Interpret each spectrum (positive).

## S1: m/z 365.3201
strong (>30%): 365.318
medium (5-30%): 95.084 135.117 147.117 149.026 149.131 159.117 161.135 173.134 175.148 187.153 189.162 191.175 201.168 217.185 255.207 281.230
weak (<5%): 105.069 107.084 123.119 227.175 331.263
Best ion formula, uncertain: C27H41+. Possibly formed in the source. tR 765 s.

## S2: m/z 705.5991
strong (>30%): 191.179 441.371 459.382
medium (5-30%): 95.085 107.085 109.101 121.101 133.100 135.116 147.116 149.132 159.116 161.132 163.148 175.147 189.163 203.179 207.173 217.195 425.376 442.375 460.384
By mass alone: 163.148 C12H19+, 159.116 C12H15+, 149.132 C11H17+, 147.116 C11H15+, 135.116 C10H15+, 109.101 C8H13+, 107.085 C8H11+, 95.085 C7H11+. tR 770 s.

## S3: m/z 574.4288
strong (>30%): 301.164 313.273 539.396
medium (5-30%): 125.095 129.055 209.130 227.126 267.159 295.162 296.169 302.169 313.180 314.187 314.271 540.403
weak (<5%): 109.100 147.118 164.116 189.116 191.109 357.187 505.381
Best ion formula, uncertain: C31H60NO8+. tR 772 s.
Annotated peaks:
109.100 = C8H13+
125.095 = C8H13O+
227.126 = C12H19O4+
296.169 = C12H26NO7+
301.164 = C15H25O6+
313.273 = C19H37O3+

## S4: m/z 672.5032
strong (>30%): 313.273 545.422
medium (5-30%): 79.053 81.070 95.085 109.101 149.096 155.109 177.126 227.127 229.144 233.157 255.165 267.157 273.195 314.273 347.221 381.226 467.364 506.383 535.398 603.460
By mass alone: 149.096 C10H13O+, 109.101 C8H13+, 95.085 C7H11+, 81.070 C6H9+, 79.053 C6H7+. tR 781 s.

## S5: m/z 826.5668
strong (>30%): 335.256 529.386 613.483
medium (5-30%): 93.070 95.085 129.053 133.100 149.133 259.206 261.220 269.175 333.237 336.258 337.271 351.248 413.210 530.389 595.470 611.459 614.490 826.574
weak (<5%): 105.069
By mass alone: 95.085 C7H11+. tR 788 s.

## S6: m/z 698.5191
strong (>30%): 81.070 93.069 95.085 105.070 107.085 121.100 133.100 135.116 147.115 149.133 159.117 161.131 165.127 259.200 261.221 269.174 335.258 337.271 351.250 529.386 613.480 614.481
By mass alone: 165.127 C11H17O+, 159.117 C12H15+, 135.116 C10H15+, 107.085 C8H11+, 95.085 C7H11+, 93.069 C7H9+, 81.070 C6H9+. tR 788 s.

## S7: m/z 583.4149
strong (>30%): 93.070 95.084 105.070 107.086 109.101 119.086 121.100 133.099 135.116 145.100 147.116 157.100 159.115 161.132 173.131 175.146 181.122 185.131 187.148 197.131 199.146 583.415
By mass alone: 173.131 C13H17+, 157.100 C12H13+, 147.116 C11H15+, 135.116 C10H15+, 109.101 C8H13+, 105.070 C8H9+, 93.070 C7H9+. tR 807 s.

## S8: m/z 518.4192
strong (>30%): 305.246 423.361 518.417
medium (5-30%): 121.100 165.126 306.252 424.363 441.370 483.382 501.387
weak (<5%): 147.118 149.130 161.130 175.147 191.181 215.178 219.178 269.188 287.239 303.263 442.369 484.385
C32H56NO4+; most likely C32H52O4 as [M+NH4]+. No structure assigned. tR 808 s.
Annotated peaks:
165.126 = C11H17O+
305.246 = C20H33O2+
423.361 = C30H47O+
441.370 = C30H49O2+
483.382 = C32H51O3+
518.417 = C32H56NO4+ precursor

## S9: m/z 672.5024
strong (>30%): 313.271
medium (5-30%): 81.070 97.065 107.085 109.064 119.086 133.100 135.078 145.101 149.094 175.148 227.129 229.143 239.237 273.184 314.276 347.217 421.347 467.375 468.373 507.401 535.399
C37H70NO9+; most likely C37H66O9 as [M+NH4]+. No structure assigned. This scan alone may not settle the call. tR 824 s.
Annotated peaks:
107.085 = C8H11+
109.064 = C7H9O+
119.086 = C9H11+
149.094 = C10H13O+
175.148 = C13H19+
227.129 = C15H17NO+•
229.143 = C12H21O4+
239.237 = C16H31O+
273.184 = C18H25O2+
313.271 = C19H37O3+
507.401 = C31H55O5+

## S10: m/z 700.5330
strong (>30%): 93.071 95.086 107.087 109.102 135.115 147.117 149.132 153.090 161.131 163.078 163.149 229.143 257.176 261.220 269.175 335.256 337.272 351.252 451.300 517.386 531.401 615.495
By mass alone: 149.132 C11H17+, 135.115 C10H15+. tR 824 s.

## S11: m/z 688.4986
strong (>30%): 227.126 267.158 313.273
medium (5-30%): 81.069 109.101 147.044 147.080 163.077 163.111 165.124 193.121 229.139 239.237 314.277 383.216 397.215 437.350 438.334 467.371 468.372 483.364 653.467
C37H70NO10+; most likely C37H66O10 as [M+NH4]+. No structure assigned. This scan alone may not settle the call. tR 825 s.
Annotated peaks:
81.069 = C6H9+
109.101 = C8H13+
147.044 = C9H7O2+
147.080 = C10H11O+
163.111 = C11H15O+
193.121 = C12H17O2+
227.126 = C12H19O4+
239.237 = C16H31O+
267.158 = C15H23O4+
313.273 = C19H37O3+
438.334 = C26H46O5+•
467.371 = C28H51O5+
483.364 = C28H51O6+

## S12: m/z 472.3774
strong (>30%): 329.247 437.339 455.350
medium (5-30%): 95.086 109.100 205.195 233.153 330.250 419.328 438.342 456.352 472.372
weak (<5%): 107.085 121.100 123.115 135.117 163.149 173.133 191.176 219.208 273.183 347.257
C30H50NO3+; most likely C30H46O3 as [M+NH4]+. No structure assigned. tR 827 s.
Annotated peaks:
109.100 = C8H13+
233.153 = C15H21O2+
273.183 = C18H25O2+
329.247 = C22H33O2+
419.328 = C30H43O+
437.339 = C30H45O2+
455.350 = C30H47O3+
472.372 = C30H50NO3+ precursor

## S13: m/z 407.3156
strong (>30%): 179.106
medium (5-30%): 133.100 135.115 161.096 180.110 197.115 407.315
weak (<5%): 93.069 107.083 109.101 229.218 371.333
Candidate ion formulas, none certain: C25H43O4+ (score 0.77, explains 49%). Top candidate: [M+H]+ of C25H42O4. Under C25H43O4+: peaks explained: 179.106 C11H15O2+, 161.096 C11H13O+. tR 830 s.

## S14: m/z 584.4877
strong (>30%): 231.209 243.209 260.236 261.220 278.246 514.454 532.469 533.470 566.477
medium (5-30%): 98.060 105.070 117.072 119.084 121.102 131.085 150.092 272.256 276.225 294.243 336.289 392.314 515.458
C34H66NO6+; most likely C34H65NO6 as [M+H]+. No structure assigned. tR 843 s.
Annotated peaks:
98.060 = C5H8NO+
105.070 = C8H9+
119.084 = C9H11+
131.085 = C10H11+
231.209 = C17H27+
243.209 = C18H27+
260.236 = C18H30N+
261.220 = C18H29O+
272.256 = C16H34NO2+
278.246 = C18H32NO+
336.289 = C21H38NO2+
566.477 = C34H64NO5+

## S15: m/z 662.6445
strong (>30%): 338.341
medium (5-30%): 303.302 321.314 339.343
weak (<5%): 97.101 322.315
Candidate ion formulas, none certain: C43H84NO3+ (score 0.70, explains 80%). Under C43H84NO3+: assigned ions: 338.341 C22H44NO+, 321.314 C22H41O+, 303.302 C22H39+. tR 852 s.

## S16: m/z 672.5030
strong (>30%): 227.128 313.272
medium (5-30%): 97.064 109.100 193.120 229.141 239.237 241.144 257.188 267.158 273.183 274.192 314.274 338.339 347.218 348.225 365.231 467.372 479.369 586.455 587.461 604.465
By mass alone: 109.100 C8H13+, 97.064 C6H9O+. tR 852 s.

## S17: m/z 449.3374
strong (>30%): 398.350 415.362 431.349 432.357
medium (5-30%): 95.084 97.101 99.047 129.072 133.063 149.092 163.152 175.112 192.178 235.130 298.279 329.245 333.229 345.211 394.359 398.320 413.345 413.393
By mass alone: 149.092 C5H13N2O3+, 97.101 C7H13+, 95.084 C7H11+. tR 863 s.

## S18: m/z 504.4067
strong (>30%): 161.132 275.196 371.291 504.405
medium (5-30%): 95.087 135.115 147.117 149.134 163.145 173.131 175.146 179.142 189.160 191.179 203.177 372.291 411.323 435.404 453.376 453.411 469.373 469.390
Best ion formula, uncertain: C31H54NO4+. This scan alone may not settle the call. tR 869 s.
Annotated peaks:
135.115 = C10H15+
173.131 = C13H17+
175.146 = C13H19+
179.142 = C12H19O+
191.179 = C14H23+
371.291 = C25H39O2+
411.323 = C28H43O2+
469.390 = C31H51NO2+•
504.405 = C31H54NO4+ precursor

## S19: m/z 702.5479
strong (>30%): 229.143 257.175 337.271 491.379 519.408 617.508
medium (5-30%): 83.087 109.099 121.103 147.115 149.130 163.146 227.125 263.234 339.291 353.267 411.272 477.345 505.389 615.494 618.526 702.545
Best ion formula, uncertain: C39H76NO9+. tR 871 s.

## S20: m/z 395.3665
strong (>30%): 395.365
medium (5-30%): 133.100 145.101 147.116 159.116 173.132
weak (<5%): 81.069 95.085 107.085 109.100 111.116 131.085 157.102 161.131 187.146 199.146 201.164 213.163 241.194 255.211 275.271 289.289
Best ion formula, uncertain: C29H47+. Likely class: Steroids and steroid derivatives. tR 873 s.
Possible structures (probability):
Ikshusterol, CCC(CCC(C)C1CCC2C3C(O)C=C4CC(O)CCC4(C)C3CCC12C)C(C)C as [M+H-2H2O]+ (19%)
Stigmast-4-ene-3,6-diol, CCC(CCC(C)C1CCC2C3CC(O)C4=CC(O)CCC4(C)C3CCC12C)C(C)C as [M+H-2H2O]+ (4%)
CCC(CCC(C)C1CCC2C3C=CC4=CC=CCC4(C)C3CCC12C)C(C)C as [M+H]+ (4%)
none of these (73%)
Annotated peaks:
81.069 = C6H9+
95.085 = C7H11+
107.085 = C8H11+
109.100 = C8H13+
111.116 = C8H15+
131.085 = C10H11+
147.116 = C11H15+
159.116 = C12H15+
173.132 = C13H17+
187.146 = C14H19+
199.146 = C15H19+
201.164 = C15H21+
213.163 = C16H21+
241.194 = C18H25+
275.271 = C20H35+
289.289 = C21H37+
395.365 = C29H47+ precursor

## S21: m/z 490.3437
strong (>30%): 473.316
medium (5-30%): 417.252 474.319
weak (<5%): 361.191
Candidate ion formulas, none certain: C31H44N3O2+ (score 0.26, explains 89%). Losses from the precursor: NH3 to 473.316. tR 873 s.

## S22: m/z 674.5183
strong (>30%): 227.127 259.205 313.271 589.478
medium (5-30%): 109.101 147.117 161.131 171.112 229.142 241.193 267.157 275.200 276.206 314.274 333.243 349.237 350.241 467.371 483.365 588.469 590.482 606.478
By mass alone: 109.101 C8H13+. tR 880 s.

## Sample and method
Organism: Euphorbia amygdaloides
MS platform: Maxis II q-TOF
Preparation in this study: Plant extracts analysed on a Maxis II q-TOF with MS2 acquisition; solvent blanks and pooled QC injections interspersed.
Study: Various plant parts
Tags: Euphorbia, LC-MS
Repository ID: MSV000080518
